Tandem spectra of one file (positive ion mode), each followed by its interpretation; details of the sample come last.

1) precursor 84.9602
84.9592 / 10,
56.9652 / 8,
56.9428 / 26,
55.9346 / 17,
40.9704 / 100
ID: Likely inorganic or metal-containing ion.

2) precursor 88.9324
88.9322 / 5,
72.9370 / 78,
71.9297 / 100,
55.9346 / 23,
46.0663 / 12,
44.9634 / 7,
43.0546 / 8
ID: Likely inorganic or metal-containing ion.

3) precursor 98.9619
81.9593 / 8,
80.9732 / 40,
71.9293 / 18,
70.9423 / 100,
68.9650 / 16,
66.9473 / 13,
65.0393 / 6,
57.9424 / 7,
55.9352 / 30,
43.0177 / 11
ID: Likely inorganic or metal-containing ion.

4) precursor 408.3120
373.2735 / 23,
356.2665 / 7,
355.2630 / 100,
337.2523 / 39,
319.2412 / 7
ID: [M+NH4]+ of C24H38O4; probably 7alpha-hydroxy-3-oxo-5beta-cholan-24-oate, CC(CCC(=O)O)C1CCC2C3C(O)CC4CC(=O)CCC4(C)C3CCC12C or a near isomer. Class: Steroids and steroid derivatives.
Peak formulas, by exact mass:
  319.2412 = C24H31+ (H11NO4 lost)
  337.2523 = C24H33O+ (H9NO3 lost)
  355.2630 = C24H35O2+ (2 H2O + NH3 lost)
  373.2735 = C24H37O3+ (H2O + NH3 lost)
Candidates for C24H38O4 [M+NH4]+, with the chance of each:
  0.28 12alpha-hydroxy-3-oxo-5beta-cholan-24-oate, CC(CCC(=O)O)C1CCC2C3CCC4CC(=O)CCC4(C)C3CC(O)C12C
  0.21 7alpha-hydroxy-3-oxo-5beta-cholan-24-oate, CC(CCC(=O)O)C1CCC2C3C(O)CC4CC(=O)CCC4(C)C3CCC12C
  0.03 CC(CCC(=O)O)C1CCC2C3CC(=O)C4CC(O)CCC4(C)C3CCC12C
  0.48 not listed

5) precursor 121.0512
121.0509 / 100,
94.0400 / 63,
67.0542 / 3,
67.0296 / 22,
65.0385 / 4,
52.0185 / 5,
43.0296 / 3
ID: Likely Purine, c1ncc2nc[nH]c2n1 (C5H4N4, [M+H]+).
Peak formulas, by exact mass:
  52.0185 = C3H2N+ (C2H3N3 lost)
  67.0296 = C3H3N2+ (C2H2N2 lost)
  94.0400 = C4H4N3+ (HCN lost)
  121.0509 = precursor
Candidates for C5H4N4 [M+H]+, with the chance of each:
  0.85 Purine, c1ncc2nc[nH]c2n1
  0.15 not listed

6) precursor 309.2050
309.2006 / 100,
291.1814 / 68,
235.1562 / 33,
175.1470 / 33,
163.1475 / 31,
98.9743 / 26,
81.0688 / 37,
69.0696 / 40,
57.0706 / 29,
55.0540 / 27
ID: By mass alone: 163.1475 C12H19+, 69.0696 C5H9+, 55.0540 C4H7+. Formula: undetermined. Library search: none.

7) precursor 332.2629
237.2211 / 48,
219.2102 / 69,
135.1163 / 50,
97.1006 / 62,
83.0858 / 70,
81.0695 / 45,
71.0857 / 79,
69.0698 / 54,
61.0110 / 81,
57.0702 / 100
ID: By mass alone: 97.1006 C7H13+, 83.0858 C6H11+, 81.0695 C6H9+, 71.0857 C5H11+, 69.0698 C5H9+, 57.0702 C4H9+. Ranked ion formulas (unconfirmed): C18H38NO2S+ 0.42. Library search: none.

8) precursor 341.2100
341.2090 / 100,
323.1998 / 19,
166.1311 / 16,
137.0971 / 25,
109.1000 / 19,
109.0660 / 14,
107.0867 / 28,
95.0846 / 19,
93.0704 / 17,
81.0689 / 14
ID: Formula: undetermined. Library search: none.

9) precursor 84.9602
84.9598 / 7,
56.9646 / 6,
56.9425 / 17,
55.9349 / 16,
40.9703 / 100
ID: Likely inorganic or metal-containing ion.

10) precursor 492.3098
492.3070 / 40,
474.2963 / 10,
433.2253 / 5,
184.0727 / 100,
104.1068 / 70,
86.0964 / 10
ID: A weak lead: LPC 16:2, C24H46NO7P, [M+H]+.
Peak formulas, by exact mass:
  86.0964 = C5H12N+
  104.1068 = C5H14NO+
  184.0727 = C5H15NO4P+
  474.2963 = C24H45NO6P+ (H2O lost)
  492.3070 = precursor

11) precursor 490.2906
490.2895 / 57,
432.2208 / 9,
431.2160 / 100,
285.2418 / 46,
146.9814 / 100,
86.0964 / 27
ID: A weak lead: LPC 14:0, C22H46NO7P, [M+Na]+.
Peak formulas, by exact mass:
  86.0964 = C5H12N+
  146.9814 = C2H5NaO4P+
  285.2418 = C17H33O3+
  431.2160 = C19H37NaO7P+ (C3H9N lost)
  490.2895 = precursor

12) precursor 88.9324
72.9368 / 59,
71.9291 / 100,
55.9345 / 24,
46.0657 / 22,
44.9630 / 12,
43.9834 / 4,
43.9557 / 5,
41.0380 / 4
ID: Likely inorganic or metal-containing ion.

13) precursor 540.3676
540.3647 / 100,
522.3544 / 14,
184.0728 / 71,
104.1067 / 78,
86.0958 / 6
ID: Ion C26H55NO8P+, likely [M+H]+ of C26H54NO8P; structure open. Class: Glycerophospholipids.
Peak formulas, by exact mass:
  86.0958 = C5H12N+
  104.1067 = C5H14NO+
  184.0728 = C5H15NO4P+
  522.3544 = C26H53NO7P+ (H2O lost)
  540.3647 = precursor

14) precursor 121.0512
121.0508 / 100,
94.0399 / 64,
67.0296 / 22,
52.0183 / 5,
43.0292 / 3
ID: Likely Purine, c1ncc2nc[nH]c2n1 (C5H4N4, [M+H]+).
Peak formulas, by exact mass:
  52.0183 = C3H2N+ (C2H3N3 lost)
  67.0296 = C3H3N2+ (C2H2N2 lost)
  94.0399 = C4H4N3+ (HCN lost)
  121.0508 = precursor
Candidates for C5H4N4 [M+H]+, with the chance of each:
  0.85 Purine, c1ncc2nc[nH]c2n1
  0.15 not listed

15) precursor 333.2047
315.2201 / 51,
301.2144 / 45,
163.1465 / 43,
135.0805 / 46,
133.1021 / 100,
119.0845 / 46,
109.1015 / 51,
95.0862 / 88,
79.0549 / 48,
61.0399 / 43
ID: By mass alone: 135.0805 C9H11O+, 109.1015 C8H13+. Formula: undetermined. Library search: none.

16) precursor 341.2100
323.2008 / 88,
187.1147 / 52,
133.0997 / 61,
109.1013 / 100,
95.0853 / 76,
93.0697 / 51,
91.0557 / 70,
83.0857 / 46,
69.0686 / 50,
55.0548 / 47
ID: Tentative composition C20H30NaO3+.

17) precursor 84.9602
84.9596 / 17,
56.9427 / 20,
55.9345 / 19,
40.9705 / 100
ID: Likely inorganic or metal-containing ion.

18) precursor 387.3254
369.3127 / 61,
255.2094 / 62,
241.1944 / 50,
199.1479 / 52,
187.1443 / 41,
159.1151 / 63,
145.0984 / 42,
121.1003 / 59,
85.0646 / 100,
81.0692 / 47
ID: Mass differences fit H2O to 369.3127. By mass alone: 85.0646 C5H9O+, 81.0692 C6H9+. Formula: undetermined. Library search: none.

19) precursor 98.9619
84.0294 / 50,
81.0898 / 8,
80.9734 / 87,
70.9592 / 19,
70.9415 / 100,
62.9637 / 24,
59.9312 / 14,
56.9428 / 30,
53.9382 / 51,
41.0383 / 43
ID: Likely inorganic or metal-containing ion.

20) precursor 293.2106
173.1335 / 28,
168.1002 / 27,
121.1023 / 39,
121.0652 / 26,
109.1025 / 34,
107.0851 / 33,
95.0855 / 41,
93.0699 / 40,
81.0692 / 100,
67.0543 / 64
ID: By mass alone: 121.0652 C8H9O+, 107.0851 C8H11+, 95.0855 C7H11+, 93.0699 C7H9+, 81.0692 C6H9+, 67.0543 C5H7+. Formula: undetermined. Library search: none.

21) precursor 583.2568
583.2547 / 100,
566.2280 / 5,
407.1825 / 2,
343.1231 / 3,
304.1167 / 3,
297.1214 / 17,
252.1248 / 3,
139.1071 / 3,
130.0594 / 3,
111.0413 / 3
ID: Ion C33H35N4O6+, likely [M+H]+ of C33H34N4O6; structure open.
Peak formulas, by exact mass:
  252.1248 = C16H16N2O+•
  297.1214 = C14H19NO6+•
  304.1167 = C16H18NO5+
  343.1231 = C25H15N2+
  407.1825 = C23H25N3O4+•
  566.2280 = C33H32N3O6+ (NH3 lost)
  583.2547 = precursor
Candidates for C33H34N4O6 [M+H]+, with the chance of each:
  0.16 C=CC1=C(C)C(=Cc2[nH]c(C=C3NC(=O)C(CCC(=O)O)=C3C)c(C)c2C=C)N=C1C=C1NC(=O)C(CCC(=O)O)=C1C
  0.08 C=CC1=C(C)C(=O)NC1=CC1=NC2=Cc3c(C)c(CCC(=O)O)c(C=C4NC(=O)C(C)=C4CCC(=O)O)n3CCC2=C1C
  0.06 CC1=C(CCC(=O)O)C(=O)NC1=Cc1[nH]c2c(c1C)CCn1c(c(C)c3c1=CC1=NC(O)=C(CCC(=O)O)C1(C)C=C3)=C2
  0.06 C=Cc1c(C)c2n(c1=CC1=NC(=O)C(CCC(=O)O)=C1C)CCc1c([nH]c(C=C3NC(=O)C(CCC(=O)O)=C3C)c1C)C=2
  0.04 C=CC1=C(C)C(=O)NC1=Cc1[nH]c(Cc2[nH]c3c(c2CCC(=O)O)C(C)C2=C(C=C)C(=O)NC2=C3)c(CCC(=O)O)c1C
  0.60 not listed

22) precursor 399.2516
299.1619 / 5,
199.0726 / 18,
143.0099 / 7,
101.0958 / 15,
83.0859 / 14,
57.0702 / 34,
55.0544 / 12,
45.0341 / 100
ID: Likely Tri(butoxyethyl)phosphate, CCCCOCCOP(=O)(OCCOCCCC)OCCOCCCC (C18H39O7P, [M+H]+). Class: Organic phosphoric acids and derivatives.
Peak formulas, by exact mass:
  45.0341 = C2H5O+
  55.0544 = C4H7+
  57.0702 = C4H9+
  83.0859 = C6H11+
  101.0958 = C6H13O+
  143.0099 = C2H8O5P+
  199.0726 = C6H16O5P+
  299.1619 = C12H28O6P+
Candidates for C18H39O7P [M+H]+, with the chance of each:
  0.86 Tri(butoxyethyl)phosphate, CCCCOCCOP(=O)(OCCOCCCC)OCCOCCCC
  0.05 tris[2-(2-methylpropoxy)ethyl] phosphate, CC(C)COCCOP(=O)(OCCOCC(C)C)OCCOCC(C)C
  0.09 not listed

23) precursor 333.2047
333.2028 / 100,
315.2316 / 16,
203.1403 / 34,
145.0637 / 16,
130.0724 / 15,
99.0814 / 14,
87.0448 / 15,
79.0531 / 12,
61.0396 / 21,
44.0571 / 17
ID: Tentative composition C18H30NaO4+.

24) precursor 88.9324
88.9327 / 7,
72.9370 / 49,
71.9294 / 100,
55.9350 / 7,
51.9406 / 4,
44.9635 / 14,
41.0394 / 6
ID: Likely inorganic or metal-containing ion.

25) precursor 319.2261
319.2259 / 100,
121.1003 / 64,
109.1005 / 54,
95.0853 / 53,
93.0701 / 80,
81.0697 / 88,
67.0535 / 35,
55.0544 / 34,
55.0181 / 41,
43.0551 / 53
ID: By mass alone: 109.1005 C8H13+, 95.0853 C7H11+, 93.0701 C7H9+, 81.0697 C6H9+, 55.0544 C4H7+, 55.0181 C3H3O+. Formula: undetermined. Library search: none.

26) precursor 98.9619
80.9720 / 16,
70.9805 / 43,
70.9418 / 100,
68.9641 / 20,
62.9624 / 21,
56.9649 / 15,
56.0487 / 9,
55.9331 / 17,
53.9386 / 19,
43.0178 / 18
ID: Likely inorganic or metal-containing ion.

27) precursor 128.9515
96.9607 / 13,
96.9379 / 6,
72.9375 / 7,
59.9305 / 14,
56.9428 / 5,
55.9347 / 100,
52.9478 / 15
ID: Likely inorganic or metal-containing ion.

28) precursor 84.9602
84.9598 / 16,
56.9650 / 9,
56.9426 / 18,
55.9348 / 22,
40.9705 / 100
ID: Likely inorganic or metal-containing ion.

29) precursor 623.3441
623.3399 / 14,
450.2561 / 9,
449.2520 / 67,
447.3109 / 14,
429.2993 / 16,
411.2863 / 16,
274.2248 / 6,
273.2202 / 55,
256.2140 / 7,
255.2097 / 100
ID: Ion C33H51O11+, likely [M+H]+ of C33H50O11; structure open. Class: Steroids and steroid derivatives.
Peak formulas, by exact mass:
  255.2097 = C19H27+
  273.2202 = C19H29O+
  429.2993 = C27H41O4+
  447.3109 = C27H43O5+
  449.2520 = C25H37O7+
  623.3399 = precursor
Candidates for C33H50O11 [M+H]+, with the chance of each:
  0.12 CC1C2C(CC3C4CCC5CC(OC6OC(C(=O)O)C(O)C(O)C6O)CCC5(C)C4CCC32C)OC12CCC(C(=O)O)CO2 (in silico)
  0.88 not listed

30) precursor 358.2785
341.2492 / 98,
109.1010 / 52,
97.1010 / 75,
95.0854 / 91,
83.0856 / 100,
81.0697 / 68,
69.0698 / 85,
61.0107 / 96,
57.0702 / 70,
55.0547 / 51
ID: By mass alone: 109.1010 C8H13+, 97.1010 C7H13+, 95.0854 C7H11+, 83.0856 C6H11+, 81.0697 C6H9+, 69.0698 C5H9+, 57.0702 C4H9+, 55.0547 C4H7+. Formula: undetermined. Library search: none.

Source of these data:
Species: Homo sapiens
Mass spectrometer: 6545 Q-TOF LC/MS
This injection: dose: 50 uL injection
Data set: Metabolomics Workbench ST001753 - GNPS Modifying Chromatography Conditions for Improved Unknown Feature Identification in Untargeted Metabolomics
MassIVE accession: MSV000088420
